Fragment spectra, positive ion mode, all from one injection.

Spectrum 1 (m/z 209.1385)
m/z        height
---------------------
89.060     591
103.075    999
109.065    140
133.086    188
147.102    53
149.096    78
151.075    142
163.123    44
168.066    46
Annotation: Likely COCCOCCOCCOCCO (C9H20O5, [M+H]+). Estimated probability 0.80. Retention time: 2.8 min.
Candidates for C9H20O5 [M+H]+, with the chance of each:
  COCCOCCOCCOCCO: 80%
  other: 20%
Annotated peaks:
  m/z 147.102 C7H15O3+ (*CCOCCOCCOC)
  m/z 109.065 C7H9O+
  m/z 103.075 C5H11O2+ (*CCOCCOC)
  m/z 89.060 C4H9O2+

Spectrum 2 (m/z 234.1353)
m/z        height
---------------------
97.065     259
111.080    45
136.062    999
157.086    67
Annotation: C11H16N5O+; most likely C11H15N5O as [M+H]+. No structure assigned. Likely class: Imidazopyrimidines. Estimated probability 0.85. Retention time: 3.0 min.
Candidates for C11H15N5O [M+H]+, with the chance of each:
  N-(7H-purin-6-yl)hexanamide, CCCCCC(=O)Nc1ncnc2nc[nH]c12: 12%
  CC(C)CCC(=O)Nc1ncnc2nc[nH]c12 (in silico): 4%
  CC(C)C(C)C(=O)Nc1ncnc2[nH]cnc12 (in silico): 4%
  [(1R,3S)-3-(6-aminopurin-9-yl)cyclopentyl]methanol, Nc1ncnc2c1ncn2C1CCC(CO)C1: 3%
  other: 77%
Annotated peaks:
  m/z 136.062 C5H6N5+ loss of C6H10O
  m/z 111.080 C7H11O+
  m/z 97.065 C6H9O+

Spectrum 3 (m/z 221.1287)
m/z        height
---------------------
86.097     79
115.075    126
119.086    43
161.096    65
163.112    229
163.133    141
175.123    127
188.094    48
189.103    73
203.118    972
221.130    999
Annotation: C12H17N2O2+; most likely C12H16N2O2 as [M+H]+. No structure assigned. This scan alone may not settle the call. Estimated probability 0.77. Retention time: 3.2 min.
Annotated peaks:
  m/z 221.130 C12H17N2O2+ precursor
  m/z 203.118 C12H15N2O+ loss of H2O
  m/z 189.103 C11H13N2O+ loss of CH4O
  m/z 175.123 C11H15N2+ loss of CH2O2
  m/z 163.112 C11H15O+ loss of CH2N2O
  m/z 161.096 C11H13O+ loss of CH4N2O
  m/z 119.086 C9H11+
  m/z 115.075 C6H11O2+
  m/z 86.097 C5H12N+

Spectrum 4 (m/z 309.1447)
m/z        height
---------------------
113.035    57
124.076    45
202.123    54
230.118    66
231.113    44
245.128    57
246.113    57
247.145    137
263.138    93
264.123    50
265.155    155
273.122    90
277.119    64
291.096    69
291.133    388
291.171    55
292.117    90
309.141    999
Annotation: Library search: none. No formula scored well. Mass differences fit H2O to 291.133, 2 H2O to 273.122, CO2 to 265.155, CH2O2 to 263.138. Low-mass fragments fit 124.076 C7H10NO+, 113.035 C4H5N2O2+. Retention time: 3.2 min.

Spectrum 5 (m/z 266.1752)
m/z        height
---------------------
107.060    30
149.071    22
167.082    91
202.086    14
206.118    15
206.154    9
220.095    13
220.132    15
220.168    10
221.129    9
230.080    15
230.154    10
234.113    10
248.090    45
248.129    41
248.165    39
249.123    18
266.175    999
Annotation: The ion is C15H24NO3+. This scan alone may not settle the call. Retention time: 2.5 min.

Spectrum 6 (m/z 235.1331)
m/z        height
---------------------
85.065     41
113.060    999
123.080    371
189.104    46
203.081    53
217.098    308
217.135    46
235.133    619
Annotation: C14H19O3+; most likely C14H18O3 as [M+H]+. No structure assigned. Estimated probability 0.77. Retention time: 2.4 min.
Annotated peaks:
  m/z 235.133 C14H19O3+ precursor
  m/z 113.060 C6H9O2+
  m/z 85.065 C5H9O+

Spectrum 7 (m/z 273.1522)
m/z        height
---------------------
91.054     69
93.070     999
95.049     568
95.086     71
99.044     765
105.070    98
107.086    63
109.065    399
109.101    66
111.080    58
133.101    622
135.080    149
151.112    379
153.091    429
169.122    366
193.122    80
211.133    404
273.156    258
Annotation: Tentative composition C14H25O3S+. Estimated probability 0.76. Retention time: 3.1 min.
Annotated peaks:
  m/z 211.133 C12H19O3+ loss of C2H6S
  m/z 193.122 C12H17O2+ loss of C2H8OS
  m/z 169.122 C10H17O2+
  m/z 153.091 C9H13O2+
  m/z 151.112 C10H15O+
  m/z 135.080 C9H11O+
  m/z 111.080 C7H11O+
  m/z 109.101 C8H13+
  m/z 109.065 C7H9O+
  m/z 107.086 C8H11+
  m/z 105.070 C8H9+
  m/z 99.044 C5H7O2+
  m/z 95.086 C7H11+
  m/z 95.049 C6H7O+
  m/z 93.070 C7H9+
  m/z 91.054 C7H7+

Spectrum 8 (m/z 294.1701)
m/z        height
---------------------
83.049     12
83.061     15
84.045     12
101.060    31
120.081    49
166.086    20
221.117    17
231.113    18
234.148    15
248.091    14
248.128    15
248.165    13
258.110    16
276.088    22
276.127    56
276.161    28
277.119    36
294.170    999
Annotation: Tentative composition C16H24NO4+. Retention time: 2.6 min.

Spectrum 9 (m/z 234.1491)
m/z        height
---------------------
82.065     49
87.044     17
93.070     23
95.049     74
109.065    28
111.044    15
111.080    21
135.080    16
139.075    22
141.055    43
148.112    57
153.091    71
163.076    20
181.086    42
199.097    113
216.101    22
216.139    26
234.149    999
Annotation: The ion is C14H20NO2+. Estimated probability 0.93. Retention time: 2.5 min.
Annotated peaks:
  m/z 234.149 C14H20NO2+ precursor
  m/z 216.139 C14H18NO+ loss of H2O
  m/z 163.076 C10H11O2+ loss of C4H9N
  m/z 153.091 C9H13O2+ loss of C5H7N
  m/z 148.112 C10H14N+ loss of C4H6O2
  m/z 139.075 C8H11O2+ loss of C6H9N
  m/z 135.080 C9H11O+ loss of C5H9NO
  m/z 111.080 C7H11O+
  m/z 111.044 C6H7O2+
  m/z 109.065 C7H9O+
  m/z 95.049 C6H7O+
  m/z 93.070 C7H9+
  m/z 87.044 C4H7O2+
  m/z 82.065 C5H8N+

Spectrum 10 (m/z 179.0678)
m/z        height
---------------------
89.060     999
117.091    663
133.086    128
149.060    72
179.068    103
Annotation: Tentative composition C8H12NaO3+. This scan alone may not settle the call. Estimated probability 0.77. Retention time: 3.0 min.
Annotated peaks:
  m/z 179.068 C8H12NaO3+ precursor
  m/z 89.060 C4H9O2+ loss of C4H3NaO

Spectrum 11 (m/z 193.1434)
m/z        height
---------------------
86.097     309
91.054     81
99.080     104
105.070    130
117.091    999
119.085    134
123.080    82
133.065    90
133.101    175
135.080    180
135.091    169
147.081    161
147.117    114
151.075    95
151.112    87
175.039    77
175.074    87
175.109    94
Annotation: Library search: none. No formula scored well. Low-mass fragments fit 135.091 C8H11N2+, 117.091 C6H13O2+, 86.097 C5H12N+. Commonly read as 86.097 (leucine or isoleucine immonium), though other structures fit. Retention time: 3.3 min.

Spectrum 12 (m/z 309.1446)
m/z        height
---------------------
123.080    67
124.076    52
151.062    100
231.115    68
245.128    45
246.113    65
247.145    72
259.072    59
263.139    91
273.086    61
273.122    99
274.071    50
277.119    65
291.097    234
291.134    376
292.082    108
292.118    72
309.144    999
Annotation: Tentative composition C15H21N2O5+. Estimated probability 0.89. Retention time: 3.1 min.
Annotated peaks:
  m/z 309.144 C15H21N2O5+ precursor
  m/z 292.118 C15H18NO5+ loss of NH3
  m/z 291.134 C15H19N2O4+ loss of H2O
  m/z 277.119 C14H17N2O4+ loss of CH4O
  m/z 273.122 C15H17N2O3+ loss of 2 H2O
  m/z 263.139 C14H19N2O3+ loss of CH2O2
  m/z 246.113 C14H16NO3+ loss of CH5NO2
  m/z 245.128 C14H17N2O2+ loss of CH2O2 + H2O
  m/z 124.076 C7H10NO+

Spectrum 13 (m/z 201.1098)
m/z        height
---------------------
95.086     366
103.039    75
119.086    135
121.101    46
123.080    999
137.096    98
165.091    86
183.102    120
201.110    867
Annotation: Tentative composition C6H13N6O2+. This ion alone may not settle the call. Retention time: 2.6 min.

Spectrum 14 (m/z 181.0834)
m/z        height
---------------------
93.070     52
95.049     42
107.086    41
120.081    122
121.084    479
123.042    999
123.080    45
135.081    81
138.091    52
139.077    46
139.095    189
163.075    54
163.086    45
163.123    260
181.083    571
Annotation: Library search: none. No formula scored well. Retention time: 2.5 min.

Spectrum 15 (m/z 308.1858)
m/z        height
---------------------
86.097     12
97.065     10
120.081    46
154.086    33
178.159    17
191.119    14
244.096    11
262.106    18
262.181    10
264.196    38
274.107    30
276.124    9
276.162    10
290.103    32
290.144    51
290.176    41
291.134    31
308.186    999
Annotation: The ion is C17H26NO4+. This scan alone may not settle the call. Estimated probability 0.97. Retention time: 3.4 min.
Candidates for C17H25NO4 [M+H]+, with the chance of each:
  CCC1C2OC(=O)C(C)C2C23CCN4CCCCC1(O2)C43O: 4%
  CC1OC2C(C)C(=O)OC2C1C1CCCCN2C(=O)CCC12: 3%
  CC(C)C1C2C(=O)OC1C13OCCN1CC1CCC2(O)C13C: 3%
  other: 90%
Annotated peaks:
  m/z 308.186 C17H26NO4+ precursor
  m/z 290.176 C17H24NO3+ loss of H2O
  m/z 264.196 C16H26NO2+ loss of CO2
  m/z 262.181 C16H24NO2+ loss of CH2O2
  m/z 178.159 C12H20N+
  m/z 154.086 C8H12NO2+
  m/z 120.081 C8H10N+
  m/z 97.065 C6H9O+
  m/z 86.097 C5H12N+

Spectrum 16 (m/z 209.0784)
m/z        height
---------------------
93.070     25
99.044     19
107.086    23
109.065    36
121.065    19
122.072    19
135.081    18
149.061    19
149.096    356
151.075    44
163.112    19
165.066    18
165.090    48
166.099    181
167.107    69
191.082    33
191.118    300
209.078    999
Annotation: Tentative composition C9H14NaO4+. Retention time: 2.4 min.

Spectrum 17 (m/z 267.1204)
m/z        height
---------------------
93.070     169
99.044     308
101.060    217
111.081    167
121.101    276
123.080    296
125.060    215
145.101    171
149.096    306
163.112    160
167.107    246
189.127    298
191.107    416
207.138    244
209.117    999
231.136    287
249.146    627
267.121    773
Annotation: C12H20NaO5+; most likely C12H20O5 as [M+Na]+. No structure assigned. Estimated probability 0.87. Retention time: 3.5 min.
Annotated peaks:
  m/z 267.121 C12H20NaO5+ precursor
  m/z 209.117 C12H17O3+ loss of H3NaO2
  m/z 191.107 C12H15O2+ loss of H5NaO3
  m/z 167.107 C10H15O2+
  m/z 163.112 C11H15O+
  m/z 149.096 C10H13O+
  m/z 145.101 C11H13+
  m/z 125.060 C7H9O2+
  m/z 111.081 C7H11O+
  m/z 101.060 C5H9O2+
  m/z 99.044 C5H7O2+
  m/z 93.070 C7H9+

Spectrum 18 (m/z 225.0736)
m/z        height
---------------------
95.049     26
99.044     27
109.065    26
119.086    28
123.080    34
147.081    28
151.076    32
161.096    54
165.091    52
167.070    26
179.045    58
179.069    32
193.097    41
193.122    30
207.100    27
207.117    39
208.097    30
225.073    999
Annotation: Tentative composition C9H14NaO5+. This scan alone may not settle the call. Retention time: 2.7 min.

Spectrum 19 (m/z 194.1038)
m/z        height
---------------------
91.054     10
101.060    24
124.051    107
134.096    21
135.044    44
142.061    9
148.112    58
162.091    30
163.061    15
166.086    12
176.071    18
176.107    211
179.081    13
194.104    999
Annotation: Tentative composition C8H12N5O+. Retention time: 2.3 min.

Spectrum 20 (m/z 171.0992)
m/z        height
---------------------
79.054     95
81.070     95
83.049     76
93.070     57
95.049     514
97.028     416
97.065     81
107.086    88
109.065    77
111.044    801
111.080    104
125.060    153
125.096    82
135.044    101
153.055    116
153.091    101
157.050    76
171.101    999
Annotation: Tentative composition C7H16NaO3+. This ion alone may not settle the call. Retention time: 3.2 min.

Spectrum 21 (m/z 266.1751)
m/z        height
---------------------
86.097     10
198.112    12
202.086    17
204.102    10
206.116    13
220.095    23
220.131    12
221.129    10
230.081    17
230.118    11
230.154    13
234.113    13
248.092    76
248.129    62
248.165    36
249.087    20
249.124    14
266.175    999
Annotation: Tentative composition C15H24NO3+. Retention time: 2.6 min.

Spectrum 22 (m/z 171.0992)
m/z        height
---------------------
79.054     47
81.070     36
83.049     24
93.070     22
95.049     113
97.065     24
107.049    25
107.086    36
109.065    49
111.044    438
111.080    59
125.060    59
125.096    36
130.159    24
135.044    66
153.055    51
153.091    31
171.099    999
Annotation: Tentative composition C7H16NaO3+. This ion alone may not settle the call. Retention time: 3.1 min.

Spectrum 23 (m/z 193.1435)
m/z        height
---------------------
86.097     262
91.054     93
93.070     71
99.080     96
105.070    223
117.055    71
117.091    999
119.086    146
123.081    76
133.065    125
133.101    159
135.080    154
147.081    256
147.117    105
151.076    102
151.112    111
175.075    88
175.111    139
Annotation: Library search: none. No formula scored well. Low-mass fragments fit 117.091 C6H13O2+, 86.097 C5H12N+. Commonly read as 86.097 (leucine or isoleucine immonium), though other structures fit. Retention time: 3.4 min.

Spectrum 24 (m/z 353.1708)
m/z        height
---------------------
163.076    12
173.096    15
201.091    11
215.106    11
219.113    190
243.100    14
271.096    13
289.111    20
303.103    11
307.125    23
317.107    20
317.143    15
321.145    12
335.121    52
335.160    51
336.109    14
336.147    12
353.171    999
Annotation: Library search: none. Ranked ion formulas (unconfirmed): C17H25N2O6+, score 0.92. Top candidate: [M+H]+ of C17H24N2O6. Assuming C17H25N2O6+: assigned ions: 335.160 C17H23N2O5+, 321.145 C16H21N2O5+, 271.096 C16H15O4+, 219.113 C12H15N2O2+, 215.106 C14H15O2+, 201.091 C13H13O2+, 173.096 C12H13O+, 163.076 C10H11O2+. Mass differences fit H2O to 335.160. Retention time: 3.2 min.

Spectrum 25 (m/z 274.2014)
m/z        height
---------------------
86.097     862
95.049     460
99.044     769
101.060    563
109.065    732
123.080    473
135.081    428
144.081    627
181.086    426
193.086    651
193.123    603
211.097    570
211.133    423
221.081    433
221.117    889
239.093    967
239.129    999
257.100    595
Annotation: The ion is C14H28NO4+. This scan alone may not settle the call. Estimated probability 0.95. Retention time: 3.5 min.
Annotated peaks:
  m/z 211.133 C12H19O3+ loss of C2H9NO
  m/z 193.123 C12H17O2+ loss of C2H11NO2
  m/z 135.081 C9H11O+
  m/z 109.065 C7H9O+
  m/z 101.060 C5H9O2+
  m/z 99.044 C5H7O2+
  m/z 95.049 C6H7O+

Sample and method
Source given for the study: environmental samples
Mass spectrometer: Q Exactive
Preparation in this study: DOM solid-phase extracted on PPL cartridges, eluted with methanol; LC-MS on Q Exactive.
Setting: water depth 18 m
Material: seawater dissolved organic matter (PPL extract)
Extract: PPL solid-phase extraction, methanol
Data set: DOM - Patagonia Fjord
Accession: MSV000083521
